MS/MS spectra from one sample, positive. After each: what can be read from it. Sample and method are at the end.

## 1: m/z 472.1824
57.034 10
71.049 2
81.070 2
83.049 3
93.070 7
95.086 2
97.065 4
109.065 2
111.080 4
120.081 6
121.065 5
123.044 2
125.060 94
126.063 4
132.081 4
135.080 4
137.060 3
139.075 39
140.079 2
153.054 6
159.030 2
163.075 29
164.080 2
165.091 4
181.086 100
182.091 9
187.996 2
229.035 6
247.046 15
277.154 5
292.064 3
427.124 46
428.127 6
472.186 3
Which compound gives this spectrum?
Precursor loses C2H7N to 427.124. Small ions: 153.054 C8H9O3+, 125.060 C7H9O2+, 120.081 C8H10N+, 93.070 C7H9+, 57.034 C3H5O+. Formula candidates: C21H30NO11+ (87% of fragment height). It comes off at 257 s.

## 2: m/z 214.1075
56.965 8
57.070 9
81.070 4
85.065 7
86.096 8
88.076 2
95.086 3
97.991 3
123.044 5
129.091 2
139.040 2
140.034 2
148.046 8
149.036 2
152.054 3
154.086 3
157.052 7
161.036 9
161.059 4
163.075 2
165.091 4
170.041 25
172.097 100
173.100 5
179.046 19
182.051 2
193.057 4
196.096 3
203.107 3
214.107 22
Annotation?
C10H16NO4+; most likely C10H15NO4 as [M+H]+. No structure assigned. It comes off at 259 s.
Peak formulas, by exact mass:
- m/z 57.070 C4H9+
- m/z 85.065 C5H9O+
- m/z 86.096 C5H12N+
- m/z 123.044 C7H7O2+
- m/z 161.059 C10H9O2+
- m/z 172.097 C8H14NO3+
- m/z 214.107 C10H16NO4+ (precursor)

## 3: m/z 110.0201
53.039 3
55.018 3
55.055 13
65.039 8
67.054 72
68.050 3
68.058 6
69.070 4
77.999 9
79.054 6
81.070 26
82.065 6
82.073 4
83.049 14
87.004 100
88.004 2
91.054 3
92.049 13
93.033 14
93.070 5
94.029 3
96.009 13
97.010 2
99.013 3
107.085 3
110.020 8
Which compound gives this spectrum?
Small ions: 65.039 C5H5+. It comes off at 257 s.

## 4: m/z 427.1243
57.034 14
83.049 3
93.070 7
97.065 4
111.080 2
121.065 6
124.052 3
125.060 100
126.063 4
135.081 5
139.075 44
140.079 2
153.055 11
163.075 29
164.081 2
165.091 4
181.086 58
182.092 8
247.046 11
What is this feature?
Ion formula probably C20H27O6S2+. Another ion of the same compound would help confirm this. It comes off at 246 s.
Peak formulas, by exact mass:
- m/z 57.034 C3H5O+
- m/z 93.070 C7H9+
- m/z 97.065 C6H9O+
- m/z 121.065 C8H9O+
- m/z 125.060 C7H9O2+
- m/z 135.081 C9H11O+
- m/z 139.075 C8H11O2+
- m/z 153.055 C8H9O3+
- m/z 163.075 C10H11O2+
- m/z 181.086 C10H13O3+
- m/z 247.046 C10H15O3S2+

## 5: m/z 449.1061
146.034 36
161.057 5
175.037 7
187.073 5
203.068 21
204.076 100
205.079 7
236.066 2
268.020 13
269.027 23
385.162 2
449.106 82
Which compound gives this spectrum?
C20H26NaO6S2+; most likely C20H26O6S2 as [M+Na]+. No structure assigned. It comes off at 245 s.
Peak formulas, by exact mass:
- m/z 146.034 C7H7NaO2+•
- m/z 161.057 C8H10NaO2+
- m/z 175.037 C8H8NaO3+
- m/z 187.073 C10H12NaO2+
- m/z 203.068 C10H12NaO3+
- m/z 204.076 C10H13NaO3+•
- m/z 268.020 C10H13NaO3S2+•
- m/z 269.027 C10H14NaO3S2+
- m/z 449.106 C20H26NaO6S2+ (precursor)

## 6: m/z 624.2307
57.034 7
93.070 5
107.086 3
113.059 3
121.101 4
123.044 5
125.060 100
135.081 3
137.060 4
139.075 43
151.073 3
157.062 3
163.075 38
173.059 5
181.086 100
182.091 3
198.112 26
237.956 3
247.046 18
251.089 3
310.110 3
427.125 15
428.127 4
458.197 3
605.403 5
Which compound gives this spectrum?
Small ions: 125.060 C7H9O2+, 123.044 C7H7O2+, 57.034 C3H5O+. It comes off at 248 s.

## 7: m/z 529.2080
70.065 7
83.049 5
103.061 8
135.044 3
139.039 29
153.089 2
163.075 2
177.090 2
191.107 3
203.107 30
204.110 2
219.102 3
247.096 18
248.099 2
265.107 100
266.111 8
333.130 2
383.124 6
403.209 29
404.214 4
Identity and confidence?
Ion formula probably C28H33O10+. Another ion of the same compound would help confirm this. It comes off at 259 s.
Peak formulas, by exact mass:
- m/z 83.049 C5H7O+
- m/z 139.039 C7H7O3+
- m/z 203.107 C13H15O2+
- m/z 247.096 C14H15O4+
- m/z 265.107 C14H17O5+

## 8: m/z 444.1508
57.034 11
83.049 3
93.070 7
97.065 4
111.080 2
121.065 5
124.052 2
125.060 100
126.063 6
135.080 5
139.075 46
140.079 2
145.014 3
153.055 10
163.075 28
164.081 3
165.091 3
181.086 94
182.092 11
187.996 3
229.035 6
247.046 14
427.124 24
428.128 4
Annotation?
Ion formula probably C20H30NO6S2+. Another ion of the same compound would help confirm this. It comes off at 256 s.
Peak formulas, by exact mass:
- m/z 57.034 C3H5O+
- m/z 93.070 C7H9+
- m/z 121.065 C8H9O+
- m/z 125.060 C7H9O2+
- m/z 135.080 C9H11O+
- m/z 139.075 C8H11O2+
- m/z 153.055 C8H9O3+
- m/z 163.075 C10H11O2+
- m/z 181.086 C10H13O3+
- m/z 229.035 C10H13O2S2+
- m/z 247.046 C10H15O3S2+
- m/z 427.124 C20H27O6S2+

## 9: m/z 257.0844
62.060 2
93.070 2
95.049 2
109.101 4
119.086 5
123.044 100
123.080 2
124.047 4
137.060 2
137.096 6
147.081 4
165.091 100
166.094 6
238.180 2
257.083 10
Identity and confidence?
Ion formula probably C12H17O4S+. It comes off at 250 s.
Peak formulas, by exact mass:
- m/z 119.086 C9H11+
- m/z 123.044 C7H7O2+
- m/z 137.096 C9H13O+
- m/z 165.091 C10H13O2+
- m/z 257.083 C12H17O4S+ (precursor)

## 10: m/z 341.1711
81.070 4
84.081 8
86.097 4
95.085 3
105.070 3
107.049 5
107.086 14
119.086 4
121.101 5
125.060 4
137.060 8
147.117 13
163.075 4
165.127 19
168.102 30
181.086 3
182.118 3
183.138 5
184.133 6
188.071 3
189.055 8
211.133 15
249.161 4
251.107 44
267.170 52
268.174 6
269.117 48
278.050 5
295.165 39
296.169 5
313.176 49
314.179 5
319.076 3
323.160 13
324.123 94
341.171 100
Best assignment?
C16H25N2O6+; most likely C16H24N2O6 as [M+H]+. No structure assigned. This scan alone may not settle the call. It comes off at 253 s.
Peak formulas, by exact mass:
- m/z 84.081 C5H10N+
- m/z 86.097 C5H12N+
- m/z 107.049 C7H7O+
- m/z 107.086 C8H11+
- m/z 121.101 C9H13+
- m/z 125.060 C7H9O2+
- m/z 137.060 C8H9O2+
- m/z 147.117 C11H15+
- m/z 165.127 C11H17O+
- m/z 168.102 C9H14NO2+
- m/z 183.138 C11H19O2+
- m/z 184.133 C10H18NO2+
- m/z 211.133 C12H19O3+
- m/z 249.161 C14H21N2O2+
- m/z 267.170 C14H23N2O3+
- m/z 295.165 C15H23N2O4+
- m/z 313.176 C15H25N2O5+
- m/z 323.160 C16H23N2O5+
- m/z 341.171 C16H25N2O6+ (precursor)
Possible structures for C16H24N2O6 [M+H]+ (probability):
- Miridesap, O=C(O)C1CCCN1C(=O)CCCCC(=O)N1CCCC1C(=O)O, p=0.37
- CC(C)C1C(=O)N2CCCC2C2(O)OC(C(=O)O)(C(C)C)C(=O)N12, p=0.06
- CCC(=C(C)C(=O)O)N(C=O)CCN(C=O)C(CC)=C(C)C(=O)O, p=0.05
- something else, p=0.52

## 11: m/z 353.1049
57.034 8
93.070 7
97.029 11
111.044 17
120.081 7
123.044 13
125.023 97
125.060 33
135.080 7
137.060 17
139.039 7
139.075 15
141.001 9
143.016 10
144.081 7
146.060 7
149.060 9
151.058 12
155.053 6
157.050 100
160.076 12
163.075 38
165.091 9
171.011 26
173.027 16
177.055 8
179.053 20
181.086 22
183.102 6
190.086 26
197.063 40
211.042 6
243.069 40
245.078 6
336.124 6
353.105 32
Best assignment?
Ion formula probably C17H21O6S+. It comes off at 247 s.
Peak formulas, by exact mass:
- m/z 57.034 C3H5O+
- m/z 93.070 C7H9+
- m/z 97.029 C5H5O2+
- m/z 111.044 C6H7O2+
- m/z 123.044 C7H7O2+
- m/z 125.023 C6H5O3+
- m/z 125.060 C7H9O2+
- m/z 135.080 C9H11O+
- m/z 137.060 C8H9O2+
- m/z 139.039 C7H7O3+
- m/z 139.075 C8H11O2+
- m/z 141.001 C6H5O2S+
- m/z 143.016 C6H7O2S+
- m/z 149.060 C9H9O2+
- m/z 151.058 C9H11S+
- m/z 155.053 C8H11OS+
- m/z 157.050 C7H9O4+
- m/z 163.075 C10H11O2+
- m/z 165.091 C10H13O2+
- m/z 171.011 C7H7O3S+
- m/z 173.027 C7H9O3S+
- m/z 177.055 C10H9O3+
- m/z 179.053 C10H11OS+
- m/z 181.086 C10H13O3+
- m/z 183.102 C10H15O3+
- m/z 197.063 C10H13O2S+
- m/z 211.042 C10H11O3S+
- m/z 243.069 C11H15O4S+
- m/z 353.105 C17H21O6S+ (precursor)

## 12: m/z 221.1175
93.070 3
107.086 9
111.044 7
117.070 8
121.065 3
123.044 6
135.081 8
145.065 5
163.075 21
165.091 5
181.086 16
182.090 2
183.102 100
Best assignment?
Ion formula probably C13H17O3+. This scan alone may not settle the call. It comes off at 248 s.
Peak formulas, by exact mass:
- m/z 107.086 C8H11+
- m/z 111.044 C6H7O2+
- m/z 117.070 C9H9+
- m/z 123.044 C7H7O2+
- m/z 135.081 C9H11O+
- m/z 145.065 C10H9O+
- m/z 163.075 C10H11O2+
- m/z 165.091 C10H13O2+
- m/z 181.086 C10H13O3+
- m/z 183.102 C10H15O3+
Possible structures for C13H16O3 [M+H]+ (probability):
- Precocene II, COc1cc2c(cc1OC)OC(C)(C)C=C2, p=0.12
- something else, p=0.88

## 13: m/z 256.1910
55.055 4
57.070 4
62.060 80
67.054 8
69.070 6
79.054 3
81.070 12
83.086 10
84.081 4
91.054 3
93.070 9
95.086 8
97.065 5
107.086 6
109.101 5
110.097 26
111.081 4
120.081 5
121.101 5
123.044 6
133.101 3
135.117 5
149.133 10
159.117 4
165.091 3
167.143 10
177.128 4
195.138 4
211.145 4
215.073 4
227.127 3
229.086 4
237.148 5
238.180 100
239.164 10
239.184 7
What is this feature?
Tentatively the lipid NAE 12:2;O (C14H25NO3, [M+H]+). It comes off at 247 s.
Peak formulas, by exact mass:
- m/z 57.070 C4H9+
- m/z 62.060 C2H8NO+
- m/z 67.054 C5H7+
- m/z 69.070 C5H9+
- m/z 81.070 C6H9+
- m/z 83.086 C6H11+
- m/z 93.070 C7H9+
- m/z 95.086 C7H11+
- m/z 97.065 C6H9O+
- m/z 107.086 C8H11+
- m/z 109.101 C8H13+
- m/z 110.097 C7H12N+
- m/z 120.081 C8H10N+
- m/z 121.101 C9H13+
- m/z 123.044 C7H7O2+
- m/z 135.117 C10H15+
- m/z 149.133 C11H17+
- m/z 159.117 C12H15+
- m/z 167.143 C11H19O+
- m/z 195.138 C12H19O2+
- m/z 238.180 C14H24NO2+
- m/z 239.164 C14H23O3+

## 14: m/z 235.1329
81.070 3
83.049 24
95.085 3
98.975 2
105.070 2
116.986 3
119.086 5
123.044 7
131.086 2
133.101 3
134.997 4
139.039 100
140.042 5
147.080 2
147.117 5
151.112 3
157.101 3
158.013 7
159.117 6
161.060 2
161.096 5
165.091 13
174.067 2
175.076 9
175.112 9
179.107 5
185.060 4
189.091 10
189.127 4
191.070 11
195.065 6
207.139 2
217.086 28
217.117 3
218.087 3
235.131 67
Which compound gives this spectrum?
Formula candidates: C14H19O3+ (74% of fragment height). Assuming C14H19O3+: main product ions: 191.070 C11H11O3+, 189.091 C12H13O2+, 179.107 C11H15O2+, 175.112 C12H15O+, 175.076 C11H11O2+, 165.091 C10H13O2+, 161.096 C11H13O+, 159.117 C12H15+, 147.117 C11H15+, 139.039 C7H7O3+, 123.044 C7H7O2+, 119.086 C9H11+, 83.049 C5H7O+. It comes off at 250 s.

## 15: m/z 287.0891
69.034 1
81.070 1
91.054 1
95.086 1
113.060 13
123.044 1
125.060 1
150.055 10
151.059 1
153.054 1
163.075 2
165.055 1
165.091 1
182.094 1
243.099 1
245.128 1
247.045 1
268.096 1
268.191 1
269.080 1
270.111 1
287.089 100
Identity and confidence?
C14H16NaO5+; most likely C14H16O5 as [M+Na]+. No structure assigned. It comes off at 255 s.
Peak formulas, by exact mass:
- m/z 69.034 C4H5O+
- m/z 81.070 C6H9+
- m/z 91.054 C7H7+
- m/z 95.086 C7H11+
- m/z 113.060 C6H9O2+
- m/z 123.044 C7H7O2+
- m/z 125.060 C7H9O2+
- m/z 153.054 C8H9O3+
- m/z 163.075 C10H11O2+
- m/z 165.055 C9H9O3+
- m/z 165.091 C10H13O2+
- m/z 243.099 C13H16NaO3+
- m/z 287.089 C14H16NaO5+ (precursor)

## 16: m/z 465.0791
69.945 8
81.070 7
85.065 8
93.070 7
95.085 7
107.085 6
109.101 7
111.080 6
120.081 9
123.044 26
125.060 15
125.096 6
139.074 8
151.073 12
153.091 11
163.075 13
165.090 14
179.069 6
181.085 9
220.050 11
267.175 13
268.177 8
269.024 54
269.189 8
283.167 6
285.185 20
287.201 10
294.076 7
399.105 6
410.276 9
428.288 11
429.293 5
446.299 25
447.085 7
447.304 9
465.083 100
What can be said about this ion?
Small ions: 125.096 C8H13O+, 125.060 C7H9O2+, 123.044 C7H7O2+, 120.081 C8H10N+, 111.080 C7H11O+, 109.101 C8H13+, 107.085 C8H11+, 95.085 C7H11+, 93.070 C7H9+, 85.065 C5H9O+, 81.070 C6H9+. Commonly read as 120.081 (phenylalanine immonium), though other structures fit. It comes off at 248 s.

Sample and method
Organism: Alternaria
MS platform: Q Exactive
Study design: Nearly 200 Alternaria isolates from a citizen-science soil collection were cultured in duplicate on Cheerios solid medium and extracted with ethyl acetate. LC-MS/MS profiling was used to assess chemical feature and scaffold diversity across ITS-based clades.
Material: fungal culture extract
Time: 3 weeks
Method: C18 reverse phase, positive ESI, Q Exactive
Extract: ethyl acetate
Project: Chemical and Genetic Fungal Diversity
Repository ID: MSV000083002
